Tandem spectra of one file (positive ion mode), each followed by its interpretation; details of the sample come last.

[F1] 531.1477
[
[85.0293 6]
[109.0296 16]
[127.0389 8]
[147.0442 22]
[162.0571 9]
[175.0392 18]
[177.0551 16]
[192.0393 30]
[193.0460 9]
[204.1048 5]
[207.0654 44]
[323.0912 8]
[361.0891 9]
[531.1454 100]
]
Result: C24H28NaO12+; most likely C24H28O12 as [M+Na]+. No structure assigned. It comes off at 166 s.
Peak formulas, by exact mass: 85.0293 C4H5O2+; 127.0389 C6H7O3+; 147.0442 C9H7O2+; 175.0392 C10H7O3+; 177.0551 C10H9O3+; 192.0393 C8H9NaO4+•; 207.0654 C11H11O4+; 323.0912 C19H15O5+; 361.0891 C16H18NaO8+; 531.1454 C24H28NaO12+ (precursor)

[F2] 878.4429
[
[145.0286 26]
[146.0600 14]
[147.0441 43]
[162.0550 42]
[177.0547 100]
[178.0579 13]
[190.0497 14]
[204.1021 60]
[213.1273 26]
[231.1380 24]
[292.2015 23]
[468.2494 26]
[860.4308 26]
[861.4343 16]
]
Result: Precursor loses H2O to 860.4308. It comes off at 167 s.

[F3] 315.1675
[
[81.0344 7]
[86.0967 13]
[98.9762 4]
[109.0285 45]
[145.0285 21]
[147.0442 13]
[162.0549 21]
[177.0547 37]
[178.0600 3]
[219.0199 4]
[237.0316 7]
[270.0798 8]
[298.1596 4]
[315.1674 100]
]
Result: C16H24N2NaO3+; most likely C16H24N2O3 as [M+Na]+. No structure assigned. Likely class: Carboxylic acids and derivatives. Another ion of the same compound would help confirm this. It comes off at 170 s.
Peak formulas, by exact mass: 81.0344 C5H5O+; 86.0967 C5H12N+; 109.0285 C6H5O2+; 145.0285 C9H5O2+; 147.0442 C9H7O2+; 162.0549 C9H8NO2+; 177.0547 C10H9O3+; 315.1674 C16H24N2NaO3+ (precursor)

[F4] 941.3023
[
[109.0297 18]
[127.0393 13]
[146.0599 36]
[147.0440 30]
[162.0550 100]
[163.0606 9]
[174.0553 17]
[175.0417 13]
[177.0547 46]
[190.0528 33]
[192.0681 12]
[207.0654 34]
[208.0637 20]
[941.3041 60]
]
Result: Fragments with one fitting formula: 127.0393 C6H7O3+. It comes off at 174 s.

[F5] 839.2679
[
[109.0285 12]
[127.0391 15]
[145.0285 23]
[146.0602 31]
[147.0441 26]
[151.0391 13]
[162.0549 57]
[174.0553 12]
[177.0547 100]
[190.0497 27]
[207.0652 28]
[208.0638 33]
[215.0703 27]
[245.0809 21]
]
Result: Unassigned. It comes off at 175 s.

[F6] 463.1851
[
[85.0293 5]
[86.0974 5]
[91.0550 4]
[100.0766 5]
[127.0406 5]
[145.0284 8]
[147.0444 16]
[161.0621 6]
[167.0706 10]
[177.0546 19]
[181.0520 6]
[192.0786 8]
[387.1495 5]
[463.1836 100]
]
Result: [M+Na]+ of C24H28N2O6, probably Diferuloyl putrescine, COc1cc(C=CC(=O)NCCCCNC(=O)C=Cc2ccc(O)c(OC)c2)ccc1O. Likely class: Cinnamic acids and derivatives. Another ion of the same compound would help confirm this. It comes off at 179 s.
Peak formulas, by exact mass: 85.0293 C4H5O2+; 86.0974 C5H12N+; 91.0550 C7H7+ benzyl/tropylium; 100.0766 C5H10NO+; 145.0284 C9H5O2+; 147.0444 C9H7O2+ coumaroyl acylium; 167.0706 C9H11O3+; 177.0546 C10H9O3+ feruloyl acylium; 181.0520 C12H7NO+•; 192.0786 C12H11NNa+; 463.1836 C24H28N2NaO6+ (precursor)

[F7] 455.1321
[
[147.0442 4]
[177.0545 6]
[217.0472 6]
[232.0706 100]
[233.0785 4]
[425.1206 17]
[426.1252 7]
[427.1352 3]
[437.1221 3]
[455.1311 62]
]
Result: C22H24NaO9+; most likely C22H24O9 as [M+Na]+. No structure assigned. Another ion of the same compound would help confirm this. It comes off at 179 s.
Peak formulas, by exact mass: 147.0442 C9H7O2+; 177.0545 C10H9O3+; 217.0472 C10H10NaO4+; 232.0706 C11H13NaO4+•; 233.0785 C11H14NaO4+; 425.1206 C21H22NaO8+ loss of CH2O; 455.1311 C22H24NaO9+ (precursor)

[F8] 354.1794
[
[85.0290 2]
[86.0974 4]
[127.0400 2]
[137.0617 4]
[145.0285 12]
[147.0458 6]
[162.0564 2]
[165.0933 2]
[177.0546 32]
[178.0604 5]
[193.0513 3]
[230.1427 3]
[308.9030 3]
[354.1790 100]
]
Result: Tentatively COC(=O)C(Cc1c[nH]c2ccccc12)NC(=O)C(N)CC(C)C or a related isomer (C18H25N3O3, [M+Na]+). Likely class: Carboxylic acids and derivatives. Another ion of the same compound would help confirm this. It comes off at 180 s.
Peak formulas, by exact mass: 85.0290 C4H5O2+; 86.0974 C5H12N+; 127.0400 C6H7O3+; 145.0285 C9H5O2+; 177.0546 C10H9O3+; 230.1427 C14H18N2O+•; 354.1790 C18H25N3NaO3+ (precursor)

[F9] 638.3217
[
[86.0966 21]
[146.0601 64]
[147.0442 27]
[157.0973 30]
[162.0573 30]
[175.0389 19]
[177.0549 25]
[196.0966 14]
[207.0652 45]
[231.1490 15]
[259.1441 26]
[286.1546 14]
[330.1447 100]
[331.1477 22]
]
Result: Fragments with one fitting formula: 86.0966 C5H12N+. Commonly read as 86.0966 (leucine or isoleucine immonium), though other structures fit. It comes off at 182 s.

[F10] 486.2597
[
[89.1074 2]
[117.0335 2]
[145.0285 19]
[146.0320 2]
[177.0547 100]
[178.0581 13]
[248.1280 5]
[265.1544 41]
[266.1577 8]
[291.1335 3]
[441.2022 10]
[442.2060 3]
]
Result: Ranked ion formulas (unconfirmed): C26H36N3O6+, score 0.27. It comes off at 185 s.

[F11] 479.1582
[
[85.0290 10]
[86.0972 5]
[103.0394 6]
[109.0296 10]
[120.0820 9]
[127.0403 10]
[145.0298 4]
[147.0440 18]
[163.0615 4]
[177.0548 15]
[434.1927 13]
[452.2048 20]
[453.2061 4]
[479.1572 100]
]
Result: Best ion formula, uncertain: C24H28KN2O6+. Another ion of the same compound would help confirm this. It comes off at 186 s.
Peak formulas, by exact mass: 85.0290 C4H5O2+; 86.0972 C5H12N+; 103.0394 C4H7O3+; 145.0298 C7H8KN+•; 147.0440 C9H7O2+; 177.0548 C10H9O3+; 479.1572 C24H28KN2O6+ (precursor)

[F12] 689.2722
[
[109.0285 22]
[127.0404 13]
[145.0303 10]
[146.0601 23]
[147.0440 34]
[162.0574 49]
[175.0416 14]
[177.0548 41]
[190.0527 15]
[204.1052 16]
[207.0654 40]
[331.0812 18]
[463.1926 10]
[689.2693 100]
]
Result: Unassigned. It comes off at 187 s.

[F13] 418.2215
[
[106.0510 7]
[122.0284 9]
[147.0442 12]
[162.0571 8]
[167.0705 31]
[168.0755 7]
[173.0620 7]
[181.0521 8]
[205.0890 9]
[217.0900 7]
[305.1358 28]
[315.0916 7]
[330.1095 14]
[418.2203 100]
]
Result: No confident match or formula. It comes off at 188 s.

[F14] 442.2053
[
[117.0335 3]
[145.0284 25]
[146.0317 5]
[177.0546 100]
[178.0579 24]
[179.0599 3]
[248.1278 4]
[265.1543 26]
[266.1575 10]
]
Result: [M+H]+ of C24H28N2O6; best candidate, uncertain: Diferuloyl putrescine, COc1cc(C=CC(=O)NCCCCNC(=O)C=Cc2ccc(O)c(OC)c2)ccc1O. The selected precursor is its M+1 isotope peak. It comes off at 192 s.

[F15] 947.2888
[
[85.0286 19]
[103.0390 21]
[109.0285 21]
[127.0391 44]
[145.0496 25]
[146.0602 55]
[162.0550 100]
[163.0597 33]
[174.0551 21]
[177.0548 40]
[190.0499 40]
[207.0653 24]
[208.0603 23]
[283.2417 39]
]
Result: Fragments with one fitting formula: 103.0390 C4H7O3+, 85.0286 C4H5O2+. It comes off at 193 s.

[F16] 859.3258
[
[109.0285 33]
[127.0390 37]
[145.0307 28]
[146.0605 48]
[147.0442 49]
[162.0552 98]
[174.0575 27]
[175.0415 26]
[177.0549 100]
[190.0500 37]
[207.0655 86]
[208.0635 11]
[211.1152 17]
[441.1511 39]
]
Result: No annotation. It comes off at 196 s.

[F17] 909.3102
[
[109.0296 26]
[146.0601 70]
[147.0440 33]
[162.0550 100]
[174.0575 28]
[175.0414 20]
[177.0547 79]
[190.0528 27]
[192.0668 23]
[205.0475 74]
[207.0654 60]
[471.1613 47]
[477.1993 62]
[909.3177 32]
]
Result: Not annotated. It comes off at 199 s.

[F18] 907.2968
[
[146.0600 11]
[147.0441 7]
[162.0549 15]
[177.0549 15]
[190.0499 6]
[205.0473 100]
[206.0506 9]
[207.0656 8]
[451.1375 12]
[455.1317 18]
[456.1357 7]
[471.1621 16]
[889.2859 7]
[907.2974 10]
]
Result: Best ion formula, uncertain: C44H52NaO19+. It comes off at 203 s.
Peak formulas, by exact mass: 147.0441 C9H7O2+; 177.0549 C10H9O3+; 205.0473 C9H10NaO4+; 207.0656 C11H11O4+; 889.2859 C44H50NaO18+ loss of H2O; 907.2974 C44H52NaO19+ (precursor)

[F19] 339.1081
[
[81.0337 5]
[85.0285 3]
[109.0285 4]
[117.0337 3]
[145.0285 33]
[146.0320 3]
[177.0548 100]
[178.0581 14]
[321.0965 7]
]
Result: Tentatively HY-N2723, COc1cc(C=CC(=O)OCC2OC(O)C(O)C(O)C2O)ccc1O or a related isomer (C16H20O9, [M+H-H2O]+). It comes off at 205 s.
Peak formulas, by exact mass: 81.0337 C5H5O+; 145.0285 C9H5O2+; 177.0548 C10H9O3+; 321.0965 C16H17O7+ loss of H2O
Candidates for C16H20O9 [M+H-H2O]+, with the chance of each: HY-N2723, COc1cc(C=CC(=O)OCC2OC(O)C(O)C(O)C2O)ccc1O: 0.19; Feruloyl Hexoside, COc1cc(C=CC(=O)OC2OC(CO)C(O)C(O)C2O)ccc1O: 0.14; none of these: 0.67

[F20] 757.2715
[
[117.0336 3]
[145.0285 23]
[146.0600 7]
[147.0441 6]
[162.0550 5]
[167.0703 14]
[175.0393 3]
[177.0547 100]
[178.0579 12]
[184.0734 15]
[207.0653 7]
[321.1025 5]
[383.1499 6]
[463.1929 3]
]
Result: Best ion formula, uncertain: C38H45O16+. It comes off at 205 s.
Peak formulas, by exact mass: 145.0285 C9H5O2+; 147.0441 C9H7O2+; 167.0703 C9H11O3+; 177.0547 C10H9O3+; 184.0734 C9H12O4+•; 207.0653 C11H11O4+; 321.1025 C9H21O12+; 383.1499 C22H23O6+

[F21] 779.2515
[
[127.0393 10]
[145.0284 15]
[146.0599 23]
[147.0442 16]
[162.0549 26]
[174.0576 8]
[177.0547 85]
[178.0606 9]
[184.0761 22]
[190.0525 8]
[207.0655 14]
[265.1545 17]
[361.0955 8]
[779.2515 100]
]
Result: Best ion formula, uncertain: C38H44NaO16+. Another ion of the same compound would help confirm this. It comes off at 206 s.
Peak formulas, by exact mass: 127.0393 C6H7O3+; 145.0284 C9H5O2+; 147.0442 C9H7O2+; 177.0547 C10H9O3+; 207.0655 C11H11O4+; 779.2515 C38H44NaO16+ (precursor)

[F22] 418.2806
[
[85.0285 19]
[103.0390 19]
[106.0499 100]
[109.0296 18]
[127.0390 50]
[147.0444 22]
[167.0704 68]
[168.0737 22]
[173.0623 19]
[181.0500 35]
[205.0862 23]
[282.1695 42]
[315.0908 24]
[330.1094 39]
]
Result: Best ion formula, uncertain: C21H40NO7+. It comes off at 210 s.
Peak formulas, by exact mass: 85.0285 C4H5O2+; 103.0390 C4H7O3+; 106.0499 C3H8NO3+; 127.0390 C6H7O3+; 147.0444 C9H7O2+; 167.0704 C9H11O3+; 181.0500 C9H9O4+; 205.0862 C12H13O3+

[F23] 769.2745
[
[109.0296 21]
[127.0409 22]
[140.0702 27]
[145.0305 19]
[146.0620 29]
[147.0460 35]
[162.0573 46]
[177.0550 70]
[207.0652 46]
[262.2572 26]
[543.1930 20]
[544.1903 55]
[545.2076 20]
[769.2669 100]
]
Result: No annotation. It comes off at 211 s.

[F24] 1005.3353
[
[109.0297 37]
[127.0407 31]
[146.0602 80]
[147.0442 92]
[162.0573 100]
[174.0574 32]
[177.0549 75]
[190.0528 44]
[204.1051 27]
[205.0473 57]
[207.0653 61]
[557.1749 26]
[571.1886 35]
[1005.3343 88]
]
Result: Unassigned. It comes off at 215 s.

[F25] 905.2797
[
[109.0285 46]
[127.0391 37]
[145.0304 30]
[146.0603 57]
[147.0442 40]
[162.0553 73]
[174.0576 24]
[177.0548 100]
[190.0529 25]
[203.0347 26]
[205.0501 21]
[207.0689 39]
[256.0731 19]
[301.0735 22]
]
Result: Not annotated. It comes off at 216 s.

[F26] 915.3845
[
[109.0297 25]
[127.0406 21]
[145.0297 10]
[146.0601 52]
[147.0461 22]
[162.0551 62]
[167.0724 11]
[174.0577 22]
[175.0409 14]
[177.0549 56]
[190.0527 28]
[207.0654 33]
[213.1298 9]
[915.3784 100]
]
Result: No annotation. It comes off at 217 s.

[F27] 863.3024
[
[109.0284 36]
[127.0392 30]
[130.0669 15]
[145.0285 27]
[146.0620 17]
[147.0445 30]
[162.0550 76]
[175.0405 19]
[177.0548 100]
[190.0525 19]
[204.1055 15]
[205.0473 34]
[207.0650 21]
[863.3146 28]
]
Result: Fragments with one fitting formula: 127.0392 C6H7O3+. It comes off at 217 s.

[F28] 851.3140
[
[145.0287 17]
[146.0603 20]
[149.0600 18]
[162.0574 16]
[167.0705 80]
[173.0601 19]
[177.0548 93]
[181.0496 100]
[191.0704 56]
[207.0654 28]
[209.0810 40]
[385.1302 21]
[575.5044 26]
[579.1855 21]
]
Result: Best ion formula, uncertain: C44H51O17+. Another ion of the same compound would help confirm this. It comes off at 221 s.
Peak formulas, by exact mass: 145.0287 C9H5O2+; 149.0600 C9H9O2+; 167.0705 C9H11O3+; 173.0601 C11H9O2+; 177.0548 C10H9O3+; 181.0496 C9H9O4+; 191.0704 C11H11O3+; 207.0654 C11H11O4+; 209.0810 C11H13O4+; 385.1302 C21H21O7+; 579.1855 C31H31O11+

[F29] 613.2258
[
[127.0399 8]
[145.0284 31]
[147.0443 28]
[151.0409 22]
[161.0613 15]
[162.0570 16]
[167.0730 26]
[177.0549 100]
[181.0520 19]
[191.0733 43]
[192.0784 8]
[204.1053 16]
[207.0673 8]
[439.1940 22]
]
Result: Best ion formula, uncertain: C32H37O12+. It comes off at 223 s.
Peak formulas, by exact mass: 127.0399 C6H7O3+; 145.0284 C9H5O2+; 147.0443 C9H7O2+; 177.0549 C10H9O3+; 439.1940 C22H31O9+

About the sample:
Source: Zea mays with Bacillus subtilis
Acquired on: Q-Exactive
Preparation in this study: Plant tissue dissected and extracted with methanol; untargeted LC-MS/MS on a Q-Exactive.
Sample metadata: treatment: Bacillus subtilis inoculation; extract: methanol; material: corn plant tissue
Study: Corn-Bacillus Interaction V
Tags: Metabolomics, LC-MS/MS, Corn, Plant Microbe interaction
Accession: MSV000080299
